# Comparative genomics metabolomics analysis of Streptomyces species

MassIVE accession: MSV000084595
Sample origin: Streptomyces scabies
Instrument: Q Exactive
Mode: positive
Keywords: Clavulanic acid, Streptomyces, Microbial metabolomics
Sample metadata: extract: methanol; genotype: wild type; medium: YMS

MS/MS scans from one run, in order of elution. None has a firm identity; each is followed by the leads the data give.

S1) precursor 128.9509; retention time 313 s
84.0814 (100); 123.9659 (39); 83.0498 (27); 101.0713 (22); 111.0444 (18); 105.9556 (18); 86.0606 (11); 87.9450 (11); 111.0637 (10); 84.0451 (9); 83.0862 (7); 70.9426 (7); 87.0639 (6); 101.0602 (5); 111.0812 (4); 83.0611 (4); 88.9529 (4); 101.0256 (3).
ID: No annotation.

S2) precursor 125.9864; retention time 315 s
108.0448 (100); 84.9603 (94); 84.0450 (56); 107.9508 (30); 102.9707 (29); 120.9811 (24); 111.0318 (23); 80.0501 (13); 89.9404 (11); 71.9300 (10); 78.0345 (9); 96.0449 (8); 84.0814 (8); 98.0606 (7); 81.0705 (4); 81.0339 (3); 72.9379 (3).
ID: Reads as calcium adduct ion (CaC3H4NO2+).

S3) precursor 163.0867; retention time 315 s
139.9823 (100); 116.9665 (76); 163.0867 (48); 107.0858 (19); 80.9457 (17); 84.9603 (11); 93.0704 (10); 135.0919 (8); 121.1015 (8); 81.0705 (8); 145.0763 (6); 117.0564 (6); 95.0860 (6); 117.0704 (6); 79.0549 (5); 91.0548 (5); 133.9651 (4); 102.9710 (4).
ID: Best ion formula, uncertain: C9H11N2O+. Some main peaks are unassigned, so the spectrum may be mixed.

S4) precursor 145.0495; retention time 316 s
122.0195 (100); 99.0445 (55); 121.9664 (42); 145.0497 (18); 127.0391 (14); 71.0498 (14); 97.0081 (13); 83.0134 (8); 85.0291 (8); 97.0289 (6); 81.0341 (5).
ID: Composition C6H9O4+; not identified further. Some main peaks are unassigned, so the spectrum may be mixed.

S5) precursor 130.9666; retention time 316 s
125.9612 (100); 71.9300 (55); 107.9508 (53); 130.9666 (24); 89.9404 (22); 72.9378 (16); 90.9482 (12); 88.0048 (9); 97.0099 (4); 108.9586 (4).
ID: Reads as inorganic or metal-containing ion.

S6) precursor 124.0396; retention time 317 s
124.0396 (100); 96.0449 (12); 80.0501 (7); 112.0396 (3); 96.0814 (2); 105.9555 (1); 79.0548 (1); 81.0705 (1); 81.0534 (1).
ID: Likely formula C6H5NO2 ([M+H]+, ion C6H6NO2+).
Chance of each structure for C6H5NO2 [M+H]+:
- 0.30 nicotinic acid, O=C(O)c1cccnc1
- 0.05 Isonicotinic acid, O=C(O)c1ccncc1
- 0.05 1,4-dihydrofuro[3,4-b]pyrrol-6-one, O=C1OCc2cc[nH]c21
- 0.60 none of these
Annotated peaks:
- 124.0396 precursor
- 96.0449 C5H6NO+ (loss of CO)
- 80.0501 C5H6N+ (loss of CO2)

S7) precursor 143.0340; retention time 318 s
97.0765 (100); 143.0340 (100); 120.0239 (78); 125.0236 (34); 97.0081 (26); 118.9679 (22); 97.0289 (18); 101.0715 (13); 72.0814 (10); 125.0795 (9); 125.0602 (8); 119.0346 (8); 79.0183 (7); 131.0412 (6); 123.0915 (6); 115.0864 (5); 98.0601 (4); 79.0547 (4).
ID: Composition C6H7O4+; not identified further.

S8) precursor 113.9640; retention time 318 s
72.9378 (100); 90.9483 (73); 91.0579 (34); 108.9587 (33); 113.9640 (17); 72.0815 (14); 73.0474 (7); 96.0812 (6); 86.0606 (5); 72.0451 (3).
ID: Reads as iron adduct ion (FeC2H4NO+).

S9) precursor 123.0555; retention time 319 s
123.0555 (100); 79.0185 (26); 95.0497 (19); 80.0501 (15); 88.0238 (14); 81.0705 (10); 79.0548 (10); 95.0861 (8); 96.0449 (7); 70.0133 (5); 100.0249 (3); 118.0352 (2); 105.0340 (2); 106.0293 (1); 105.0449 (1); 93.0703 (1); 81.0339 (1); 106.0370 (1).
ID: [M+H]+ of C6H6N2O, probably Nicotinamide, NC(=O)c1cccnc1.

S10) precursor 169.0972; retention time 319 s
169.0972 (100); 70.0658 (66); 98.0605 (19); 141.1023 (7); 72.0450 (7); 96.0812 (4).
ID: [M+H]+ of C8H12N2O2, probably Cyclo(-Ala-Pro), CC1N=C(O)C2CCCN2C1=O. Class: Carboxylic acids and derivatives.
Chance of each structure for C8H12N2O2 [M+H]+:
- 0.71 Cyclo(-Ala-Pro), CC1N=C(O)C2CCCN2C1=O
- 0.29 none of these
Annotated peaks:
- 169.0972 precursor
- 141.1023 C7H13N2O+ (loss of CO)
- 98.0605 C5H8NO+ (loss of C3H5NO)
- 96.0812 C6H10N+ (loss of C2H3NO2)
- 72.0450 C3H6NO+ (loss of C5H7NO)
- 70.0658 C4H8N+ pyrrolinium (proline/pyrrolidine immonium)

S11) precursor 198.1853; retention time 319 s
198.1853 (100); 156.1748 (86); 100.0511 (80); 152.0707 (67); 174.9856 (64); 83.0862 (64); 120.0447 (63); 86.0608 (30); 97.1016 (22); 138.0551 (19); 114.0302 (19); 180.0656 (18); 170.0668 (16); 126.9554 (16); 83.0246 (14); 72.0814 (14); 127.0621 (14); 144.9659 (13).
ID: Likely formula C12H23NO ([M+H]+, ion C12H24NO+).

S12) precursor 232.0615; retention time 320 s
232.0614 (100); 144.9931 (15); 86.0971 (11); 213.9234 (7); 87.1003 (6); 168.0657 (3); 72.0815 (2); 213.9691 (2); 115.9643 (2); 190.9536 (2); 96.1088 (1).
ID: [M+Na]+ of C7H15NO4S, probably 3[N-Morpholino]propane sulfonic acid, O=S(=O)(O)CCCN1CCOCC1. A better scan would help confirm this.
Chance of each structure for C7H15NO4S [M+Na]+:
- 0.81 3[N-Morpholino]propane sulfonic acid, O=S(=O)(O)CCCN1CCOCC1
- 0.19 none of these
Annotated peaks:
- 232.0614 precursor
- 144.9931 C3H6NaO3S+ (loss of C4H9NO)
- 86.0971 C5H12N+
- 72.0815 C4H10N+

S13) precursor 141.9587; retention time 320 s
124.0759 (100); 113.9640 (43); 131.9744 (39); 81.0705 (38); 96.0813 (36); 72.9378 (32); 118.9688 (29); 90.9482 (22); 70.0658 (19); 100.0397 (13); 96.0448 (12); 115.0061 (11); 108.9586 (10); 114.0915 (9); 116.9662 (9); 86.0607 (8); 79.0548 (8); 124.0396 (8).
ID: Reads as inorganic or metal-containing ion. A better scan would help confirm this.

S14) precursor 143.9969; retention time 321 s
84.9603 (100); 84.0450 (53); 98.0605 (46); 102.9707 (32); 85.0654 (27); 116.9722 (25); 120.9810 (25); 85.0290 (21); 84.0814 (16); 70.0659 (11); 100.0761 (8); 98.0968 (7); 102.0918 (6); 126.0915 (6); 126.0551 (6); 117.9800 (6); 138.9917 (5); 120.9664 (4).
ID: Reads as inorganic or metal-containing ion. A better scan would help confirm this.

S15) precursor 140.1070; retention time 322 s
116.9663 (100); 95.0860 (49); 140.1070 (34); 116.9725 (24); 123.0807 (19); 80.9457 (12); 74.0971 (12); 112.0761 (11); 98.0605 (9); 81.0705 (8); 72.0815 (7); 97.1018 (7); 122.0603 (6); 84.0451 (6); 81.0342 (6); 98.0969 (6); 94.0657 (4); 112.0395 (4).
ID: Composition C8H14NO+; not identified further.

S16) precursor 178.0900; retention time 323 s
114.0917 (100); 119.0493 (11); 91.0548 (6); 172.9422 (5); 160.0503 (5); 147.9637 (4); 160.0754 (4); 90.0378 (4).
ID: Best ion formula, uncertain: C7H16NO2S+. The call may need more than this one scan.
Annotated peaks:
- 114.0917 C6H12NO+ (loss of CH4OS)
- 91.0548 C7H7+ (loss of H9NO2S)

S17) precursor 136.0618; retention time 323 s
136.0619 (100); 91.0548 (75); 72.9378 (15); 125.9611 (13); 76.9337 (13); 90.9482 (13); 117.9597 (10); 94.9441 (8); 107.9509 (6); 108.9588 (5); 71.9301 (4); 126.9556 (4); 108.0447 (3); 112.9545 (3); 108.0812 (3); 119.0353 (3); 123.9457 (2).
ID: Best ion formula, uncertain: C5H6N5+.

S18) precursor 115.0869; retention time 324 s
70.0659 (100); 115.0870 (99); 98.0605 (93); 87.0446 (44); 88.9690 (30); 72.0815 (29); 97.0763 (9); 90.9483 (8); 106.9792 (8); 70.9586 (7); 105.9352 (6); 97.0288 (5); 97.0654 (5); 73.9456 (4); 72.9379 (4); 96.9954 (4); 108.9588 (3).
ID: Likely formula C5H10N2O ([M+H]+, ion C5H11N2O+).
Chance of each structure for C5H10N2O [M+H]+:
- 0.16 1,3-diazepan-2-one, O=C1NCCCCN1
- 0.08 pyrrolidine-1-carboxamide, NC(=O)N1CCCC1
- 0.76 none of these
Annotated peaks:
- 115.0870 precursor
- 98.0605 C5H8NO+ (loss of NH3)
- 97.0763 C5H9N2+ (loss of H2O)
- 72.0815 C4H10N+ (loss of HNCO)
- 70.0659 C4H8N+ (loss of CH3NO)

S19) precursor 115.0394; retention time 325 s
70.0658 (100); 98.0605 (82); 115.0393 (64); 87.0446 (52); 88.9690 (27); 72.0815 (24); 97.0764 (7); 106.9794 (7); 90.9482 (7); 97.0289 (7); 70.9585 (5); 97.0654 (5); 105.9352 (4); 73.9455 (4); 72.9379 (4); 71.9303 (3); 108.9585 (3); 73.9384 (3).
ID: Losses from the precursor: CO to 87.0446. Small ions: 97.0289 C5H5O2+, 87.0446 C4H7O2+.

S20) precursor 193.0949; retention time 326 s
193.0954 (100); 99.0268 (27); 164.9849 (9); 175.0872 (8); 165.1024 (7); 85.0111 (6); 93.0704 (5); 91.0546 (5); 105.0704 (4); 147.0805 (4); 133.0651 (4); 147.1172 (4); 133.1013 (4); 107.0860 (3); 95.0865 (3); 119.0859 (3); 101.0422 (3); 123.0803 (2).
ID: Small ions: 123.0803 C8H11O+, 93.0704 C7H9+.

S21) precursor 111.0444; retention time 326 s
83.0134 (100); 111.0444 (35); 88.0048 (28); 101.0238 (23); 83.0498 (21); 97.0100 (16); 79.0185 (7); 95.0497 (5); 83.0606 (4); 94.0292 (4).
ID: Best ion formula, uncertain: C6H7O2+.
Annotated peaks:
- 111.0444 precursor
- 83.0498 C5H7O+ (loss of CO)
- 83.0134 C4H3O2+ (loss of C2H4)
- 79.0185 C5H3O+ (loss of CH4O)

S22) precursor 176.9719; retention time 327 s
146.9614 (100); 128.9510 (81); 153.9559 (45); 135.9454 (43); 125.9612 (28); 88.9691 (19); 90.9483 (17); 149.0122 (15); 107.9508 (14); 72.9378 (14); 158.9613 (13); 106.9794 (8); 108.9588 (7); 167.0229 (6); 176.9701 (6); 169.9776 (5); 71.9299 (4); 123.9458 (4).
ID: Reads as inorganic or metal-containing ion.

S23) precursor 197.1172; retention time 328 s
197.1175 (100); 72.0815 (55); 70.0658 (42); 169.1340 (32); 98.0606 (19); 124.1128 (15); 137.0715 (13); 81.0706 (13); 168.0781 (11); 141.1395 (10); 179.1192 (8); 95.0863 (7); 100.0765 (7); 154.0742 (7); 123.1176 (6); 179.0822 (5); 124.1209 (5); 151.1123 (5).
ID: Losses from the precursor: C2H2O3 to 123.1176. Small ions: 151.1123 C10H15O+, 137.0715 C7H9N2O+, 124.1128 C8H14N+.

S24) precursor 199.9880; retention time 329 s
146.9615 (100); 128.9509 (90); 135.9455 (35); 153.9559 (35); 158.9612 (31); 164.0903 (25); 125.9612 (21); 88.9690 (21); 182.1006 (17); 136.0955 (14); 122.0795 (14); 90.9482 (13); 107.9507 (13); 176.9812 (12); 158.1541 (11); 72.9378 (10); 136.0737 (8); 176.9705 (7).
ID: Reads as inorganic or metal-containing ion.

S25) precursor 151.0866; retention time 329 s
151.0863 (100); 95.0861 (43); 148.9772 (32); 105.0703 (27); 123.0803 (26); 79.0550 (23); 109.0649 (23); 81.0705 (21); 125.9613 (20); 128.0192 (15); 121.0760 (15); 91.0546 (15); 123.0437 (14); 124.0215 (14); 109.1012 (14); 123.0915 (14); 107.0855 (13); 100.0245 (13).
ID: Composition C8H11N2O+; not identified further.
